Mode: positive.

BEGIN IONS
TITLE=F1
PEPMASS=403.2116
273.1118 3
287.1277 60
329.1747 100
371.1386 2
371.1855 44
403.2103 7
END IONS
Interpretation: Tentatively CCCC(CC(=O)OC)c1c2c(c(O)c3c1OC(C)C(C)C3=O)C=CC(C)(C)O2 (C23H30O6, [M+H]+). Likely class: Benzopyrans. RT = 982 s.
Annotated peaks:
- 287.1277 C17H19O4+
- 329.1747 C20H25O4+
- 371.1855 C22H27O5+
- 403.2103 C23H31O6+ precursor
Structure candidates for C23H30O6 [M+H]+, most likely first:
- CCCC(CC(=O)OC)c1c2c(c(O)c3c1OC(C)C(C)C3=O)C=CC(C)(C)O2, p=54%
- CCCC(CC(=O)OC)c1c(O)c2c(c3c1OC(C)(C)C=C3)OC(C)C(C)C2=O, p=27%
- something else, p=19%

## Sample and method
MS platform: Q Exactive
Preparation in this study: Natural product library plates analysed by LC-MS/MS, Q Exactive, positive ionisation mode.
Material: natural product library plate
Method: Q Exactive, positive mode
Data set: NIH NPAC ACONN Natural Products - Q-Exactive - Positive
Keywords: Natural Products
